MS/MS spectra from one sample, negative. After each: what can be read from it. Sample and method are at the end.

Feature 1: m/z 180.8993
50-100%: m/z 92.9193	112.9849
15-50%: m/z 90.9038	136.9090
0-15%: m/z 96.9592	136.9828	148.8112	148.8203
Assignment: Reads as inorganic or metal-containing ion. Estimated probability 0.80. The spectrum may be mixed. Retention 12.6 min. CE 35.

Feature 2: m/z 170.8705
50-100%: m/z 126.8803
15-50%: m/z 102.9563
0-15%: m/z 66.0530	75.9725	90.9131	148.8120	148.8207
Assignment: Reads as inorganic or metal-containing ion. Estimated probability 0.80. Retention 12.7 min. CE 35.

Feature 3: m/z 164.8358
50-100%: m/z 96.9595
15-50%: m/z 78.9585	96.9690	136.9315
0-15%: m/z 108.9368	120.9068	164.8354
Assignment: Reads as inorganic or metal-containing ion. Estimated probability 0.80. The spectrum may be mixed. Retention 12.9 min. CE 35.

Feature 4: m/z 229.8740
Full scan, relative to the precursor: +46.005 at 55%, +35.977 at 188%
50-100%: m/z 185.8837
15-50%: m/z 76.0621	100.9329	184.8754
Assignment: Reads as inorganic or metal-containing ion. A better scan would help confirm this. Estimated probability 0.78. Retention 13.0 min. CE 35.

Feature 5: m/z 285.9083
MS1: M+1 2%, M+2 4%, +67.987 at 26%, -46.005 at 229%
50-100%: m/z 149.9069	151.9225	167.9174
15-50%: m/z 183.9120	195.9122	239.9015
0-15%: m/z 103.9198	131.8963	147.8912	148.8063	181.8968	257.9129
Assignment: Reads as inorganic or metal-containing ion. Estimated probability 0.80. Retention 13.0 min. CE 35.

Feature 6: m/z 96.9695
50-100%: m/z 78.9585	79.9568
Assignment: Ion formula H2O4P-; adduct and structure open. Possibly formed in the source. The spectrum may be mixed. Retention 13.6 min. CE 35.

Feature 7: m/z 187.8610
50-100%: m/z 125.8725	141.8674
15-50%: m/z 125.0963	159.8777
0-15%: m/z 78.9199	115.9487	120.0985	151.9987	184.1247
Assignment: Reads as inorganic or metal-containing ion. Estimated probability 0.80. The spectrum may be mixed. Retention 13.6 min. CE 35.

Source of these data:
Organism: Homo sapiens
Instrument: Thermo Fusion Tribrid Orbitrap
Sample metadata: clinical group: ulcerative colitis; material: colon biopsy; treatment: before FMT-AID; sample source: Biopsy; chromatography: Reversed phase; ACQUITY UPLC CSH C18 (100 x 1 mm, 1.7 um); factor: Pre-FMT
Title: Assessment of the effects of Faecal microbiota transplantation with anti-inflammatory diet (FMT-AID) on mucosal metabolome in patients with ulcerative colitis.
